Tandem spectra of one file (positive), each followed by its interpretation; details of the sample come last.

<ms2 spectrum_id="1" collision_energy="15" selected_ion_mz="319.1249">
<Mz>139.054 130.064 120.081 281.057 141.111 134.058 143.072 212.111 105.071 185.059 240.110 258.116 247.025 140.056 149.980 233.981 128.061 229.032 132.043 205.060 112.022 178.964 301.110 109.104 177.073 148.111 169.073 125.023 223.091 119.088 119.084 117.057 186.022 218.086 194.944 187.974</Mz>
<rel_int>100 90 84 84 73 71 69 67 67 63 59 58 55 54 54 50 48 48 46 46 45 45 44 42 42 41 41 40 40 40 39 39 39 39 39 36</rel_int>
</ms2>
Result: Likely formula C14H20N2O5 ([M+Na]+, ion C14H20N2NaO5+). This scan alone may not settle the call. RT 2.4 min.
Peak formulas, by exact mass: 169.073 = C9H10N2Na+ (C5H10O5 lost); 149.980 = C4HNNaO4+ (C10H19NO lost); 148.111 = C10H14N+ (C4H6NNaO5 lost); 143.072 = C7H11O3+ (C7H9N2NaO2 lost); 140.056 = C3H10NO5+ (C11H10NNa lost); 139.054 = C11H7+ (C3H13N2NaO5 lost); 134.058 = C6H9NNaO+ (C8H11NO4 lost); 132.043 = C6H7NNaO+ (C8H13NO4 lost); 130.064 = C9H8N+ (C5H12NNaO5 lost); 125.023 = C6H5O3+ (C8H15N2NaO2 lost); 120.081 = C8H10N+ (C6H10NNaO5 lost); 105.071 = C8H9+
Ranked candidates for C14H20N2O5 [M+Na]+: 18% CC(=O)NC(CCCCn1c(C=O)ccc1CO)C(=O)O (in silico); 6% CC=CC1CC(C(=O)O)N2C(=O)CC(O)C(NC(C)=O)C12; 76% none of these

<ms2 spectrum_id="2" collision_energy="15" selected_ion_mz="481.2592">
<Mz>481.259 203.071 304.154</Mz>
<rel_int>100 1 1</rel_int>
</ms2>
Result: Likely decaethylene glycol, OCCOCCOCCOCCOCCOCCOCCOCCOCCOCCO (C20H42O11, [M+Na]+). Another ion of the same compound would help confirm this. RT 2.4 min.
Peak formulas, by exact mass: 481.259 = precursor; 203.071 = C12H11O3+

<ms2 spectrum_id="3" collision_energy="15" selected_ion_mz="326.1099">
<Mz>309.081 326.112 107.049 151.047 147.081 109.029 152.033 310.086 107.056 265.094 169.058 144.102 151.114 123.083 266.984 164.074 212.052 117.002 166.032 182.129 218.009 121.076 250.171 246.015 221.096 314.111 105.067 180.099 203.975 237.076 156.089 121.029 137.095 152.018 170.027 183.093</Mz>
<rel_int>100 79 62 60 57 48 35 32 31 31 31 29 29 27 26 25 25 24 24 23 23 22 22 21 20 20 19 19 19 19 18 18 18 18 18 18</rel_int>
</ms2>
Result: Composition C15H17N3NaO4+; not identified further. This scan alone may not settle the call. RT 2.5 min.

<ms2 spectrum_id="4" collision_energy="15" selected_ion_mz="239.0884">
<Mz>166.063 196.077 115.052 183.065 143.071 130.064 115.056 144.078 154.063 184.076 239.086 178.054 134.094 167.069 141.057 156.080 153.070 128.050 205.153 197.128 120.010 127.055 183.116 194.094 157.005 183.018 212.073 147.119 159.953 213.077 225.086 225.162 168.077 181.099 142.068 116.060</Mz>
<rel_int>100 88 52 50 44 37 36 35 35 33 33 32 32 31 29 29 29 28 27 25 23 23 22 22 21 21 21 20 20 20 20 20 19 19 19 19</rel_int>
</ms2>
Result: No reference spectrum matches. Formula: undetermined. Low-mass fragments fit 127.055 C10H7+. RT 2.6 min.

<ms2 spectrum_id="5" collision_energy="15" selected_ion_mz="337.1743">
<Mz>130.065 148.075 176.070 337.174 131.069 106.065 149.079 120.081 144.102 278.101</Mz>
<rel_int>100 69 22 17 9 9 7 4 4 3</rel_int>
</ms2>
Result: Ion formula probably C17H25N2O5+. Another ion of the same compound would help confirm this. RT 2.6 min.
Peak formulas, by exact mass: 337.174 = precursor; 176.070 = C10H10NO2+ (C7H15NO3 lost); 148.075 = C9H10NO+ (C8H15NO4 lost); 130.065 = C9H8N+; 106.065 = C7H8N+

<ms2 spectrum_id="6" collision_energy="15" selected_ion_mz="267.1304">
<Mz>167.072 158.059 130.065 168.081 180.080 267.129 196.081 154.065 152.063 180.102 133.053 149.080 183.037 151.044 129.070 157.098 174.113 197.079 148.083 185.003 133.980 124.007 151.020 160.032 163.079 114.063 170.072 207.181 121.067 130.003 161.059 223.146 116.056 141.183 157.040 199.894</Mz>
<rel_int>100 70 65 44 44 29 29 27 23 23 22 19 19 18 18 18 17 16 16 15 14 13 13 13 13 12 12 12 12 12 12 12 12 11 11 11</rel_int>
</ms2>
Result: [M+Na]+ of C11H20N2O4; a weak lead is hexanoylglutamine, CCCCCC(=O)NC(CCC(N)=O)C(=O)O or something close to it. This scan alone may not settle the call. RT 2.7 min.
Peak formulas, by exact mass: 267.129 = precursor; 197.079 = C8H14NaO4+ (C3H6N2 lost); 183.037 = C5H8N2NaO4+ (C6H12 lost); 180.102 = C10H14NO2+ (CH6NNaO2 lost); 174.113 = C8H16NO3+ (C3H4NNaO lost); 161.059 = C10H9O2+ (CH11N2NaO2 lost); 149.080 = C6H13O4+ (C5H7N2Na lost); 130.065 = C9H8N+ (C2H12NNaO4 lost); 129.070 = C10H9+ (CH11N2NaO4 lost)
Ranked candidates for C11H20N2O4 [M+Na]+: 31% hexanoylglutamine, CCCCCC(=O)NC(CCC(N)=O)C(=O)O; 4% isocaproylglutamine, CC(C)CCC(=O)NC(CCC(N)=O)C(=O)O; 65% none of these

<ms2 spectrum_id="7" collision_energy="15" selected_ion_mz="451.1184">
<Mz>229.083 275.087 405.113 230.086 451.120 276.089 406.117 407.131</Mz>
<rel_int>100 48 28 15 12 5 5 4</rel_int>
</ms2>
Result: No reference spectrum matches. Formula candidates: C20H23N2O8S+ 0.26. Mass differences fit CH2O2 to 405.113, C6H8O6 to 275.087. RT 2.7 min.

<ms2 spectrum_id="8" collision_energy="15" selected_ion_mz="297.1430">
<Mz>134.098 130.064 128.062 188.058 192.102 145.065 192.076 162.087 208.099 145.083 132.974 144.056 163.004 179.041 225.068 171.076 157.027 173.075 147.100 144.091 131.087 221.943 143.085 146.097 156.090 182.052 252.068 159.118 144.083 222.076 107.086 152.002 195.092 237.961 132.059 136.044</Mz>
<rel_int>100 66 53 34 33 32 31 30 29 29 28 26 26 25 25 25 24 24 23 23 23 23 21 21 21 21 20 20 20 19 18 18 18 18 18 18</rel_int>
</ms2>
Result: Ion formula probably C14H21N2O5+. This scan alone may not settle the call. RT 2.7 min.
Peak formulas, by exact mass: 222.076 = C11H12NO4+ (C3H9NO lost); 195.092 = C13H11N2+ (CH10O5 lost); 192.102 = C11H14NO2+ (C3H7NO3 lost); 171.076 = C7H11N2O3+ (C7H10O2 lost); 159.118 = C12H15+ (C2H6N2O5 lost); 146.097 = C10H12N+ (C4H9NO5 lost); 145.065 = C10H9O+ (C4H12N2O4 lost); 143.085 = C11H11+ (C3H10N2O5 lost); 134.098 = C9H12N+ (C5H9NO5 lost); 131.087 = C10H11+ (C4H10N2O5 lost); 130.064 = C9H8N+ (C5H13NO5 lost); 107.086 = C8H11+ (C6H10N2O5 lost)

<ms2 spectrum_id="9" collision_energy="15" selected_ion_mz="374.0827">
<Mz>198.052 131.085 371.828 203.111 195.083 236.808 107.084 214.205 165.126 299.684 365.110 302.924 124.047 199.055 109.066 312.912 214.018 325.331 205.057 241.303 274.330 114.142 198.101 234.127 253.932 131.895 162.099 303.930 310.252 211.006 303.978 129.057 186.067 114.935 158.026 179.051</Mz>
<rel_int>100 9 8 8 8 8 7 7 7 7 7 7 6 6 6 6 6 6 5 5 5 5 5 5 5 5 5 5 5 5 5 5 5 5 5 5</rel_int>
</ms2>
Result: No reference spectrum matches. Formula candidates: C13H16N3O10+ 0.27. Mass differences fit C6H8O6 to 198.052. Low-mass fragments fit 109.066 C7H9O+. RT 2.8 min.

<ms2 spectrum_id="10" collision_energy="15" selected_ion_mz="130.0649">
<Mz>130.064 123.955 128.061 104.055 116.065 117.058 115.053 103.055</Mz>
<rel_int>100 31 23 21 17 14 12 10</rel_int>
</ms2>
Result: Ion formula probably C9H8N+. This scan alone may not settle the call. RT 2.8 min.

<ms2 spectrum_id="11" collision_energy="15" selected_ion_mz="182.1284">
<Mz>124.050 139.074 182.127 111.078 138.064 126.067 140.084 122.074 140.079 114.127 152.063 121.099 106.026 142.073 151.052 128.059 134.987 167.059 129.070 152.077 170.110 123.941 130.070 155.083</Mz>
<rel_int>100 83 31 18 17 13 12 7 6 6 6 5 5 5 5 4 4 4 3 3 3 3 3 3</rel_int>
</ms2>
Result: Ion formula probably C9H16N3O+. The call may need more than this one scan. RT 2.8 min.
Peak formulas, by exact mass: 182.127 = precursor; 126.067 = C5H8N3O+ (C4H8 lost); 124.050 = C5H6N3O+ (C4H10 lost); 114.127 = C7H16N+ (C2N2O lost)

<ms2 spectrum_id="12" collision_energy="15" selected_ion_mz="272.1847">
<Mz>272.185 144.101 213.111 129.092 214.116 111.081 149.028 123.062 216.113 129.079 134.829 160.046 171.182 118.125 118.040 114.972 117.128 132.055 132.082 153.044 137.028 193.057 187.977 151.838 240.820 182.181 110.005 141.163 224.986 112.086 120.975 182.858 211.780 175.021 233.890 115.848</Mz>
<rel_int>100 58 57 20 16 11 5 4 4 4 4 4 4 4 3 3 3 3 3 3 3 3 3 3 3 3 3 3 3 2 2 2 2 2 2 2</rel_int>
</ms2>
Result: Ion formula probably C14H26NO4+. Likely class: Fatty Acyls. RT 2.9 min.
Peak formulas, by exact mass: 272.185 = precursor; 213.111 = C11H17O4+ (C3H9N lost); 144.101 = C7H14NO2+ (C7H12O2 lost); 141.163 = C10H21+ (C4H5NO4 lost); 132.082 = C9H10N+ (C5H16O4 lost); 129.092 = C7H13O2+ (C7H13NO2 lost); 117.128 = C7H17O+ (C7H9NO3 lost); 111.081 = C7H11O+ (C7H15NO3 lost)

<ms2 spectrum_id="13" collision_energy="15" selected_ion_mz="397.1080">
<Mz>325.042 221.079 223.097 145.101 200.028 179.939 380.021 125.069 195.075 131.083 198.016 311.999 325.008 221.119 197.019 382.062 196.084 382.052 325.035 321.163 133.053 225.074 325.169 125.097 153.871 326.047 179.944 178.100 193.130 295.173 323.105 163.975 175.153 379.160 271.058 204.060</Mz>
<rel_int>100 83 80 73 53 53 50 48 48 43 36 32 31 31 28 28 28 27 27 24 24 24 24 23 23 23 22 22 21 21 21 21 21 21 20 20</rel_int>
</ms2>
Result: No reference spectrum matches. Formula: undetermined. Mass differences fit C6H8O6 to 221.079. Low-mass fragments fit 145.101 C11H13+. RT 3.0 min.

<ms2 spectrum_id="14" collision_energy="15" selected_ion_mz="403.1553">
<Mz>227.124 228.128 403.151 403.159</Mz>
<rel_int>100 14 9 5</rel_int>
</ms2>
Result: Likely formula C16H28O10 ([M+Na]+, ion C16H28NaO10+). This scan alone may not settle the call. RT 3.0 min.
Peak formulas, by exact mass: 403.159 = precursor; 227.124 = C10H20NaO4+ (C6H8O6 lost)

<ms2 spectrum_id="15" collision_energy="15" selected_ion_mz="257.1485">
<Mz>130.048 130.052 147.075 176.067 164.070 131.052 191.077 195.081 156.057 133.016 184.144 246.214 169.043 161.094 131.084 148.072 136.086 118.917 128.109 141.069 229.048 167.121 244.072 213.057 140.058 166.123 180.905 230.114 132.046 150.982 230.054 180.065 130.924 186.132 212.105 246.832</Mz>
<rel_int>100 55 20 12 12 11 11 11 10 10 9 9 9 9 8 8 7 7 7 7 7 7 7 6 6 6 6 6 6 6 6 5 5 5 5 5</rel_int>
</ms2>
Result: Ion formula probably C12H21N2O4+. This scan alone may not settle the call. Some main peaks are unassigned, so the spectrum may be mixed. RT 3.0 min.

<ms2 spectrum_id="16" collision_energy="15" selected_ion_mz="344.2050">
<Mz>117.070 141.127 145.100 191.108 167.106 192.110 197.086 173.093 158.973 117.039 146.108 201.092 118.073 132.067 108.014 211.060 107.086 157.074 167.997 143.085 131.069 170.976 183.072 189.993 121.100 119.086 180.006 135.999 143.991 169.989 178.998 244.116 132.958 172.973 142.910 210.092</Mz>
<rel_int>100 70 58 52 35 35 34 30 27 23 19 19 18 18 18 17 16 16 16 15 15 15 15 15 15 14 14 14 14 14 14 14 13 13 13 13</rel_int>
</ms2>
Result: Ion formula probably C17H30NO6+. This scan alone may not settle the call. RT 3.0 min.

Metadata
Instrument: Waters SYNAPT G2-S
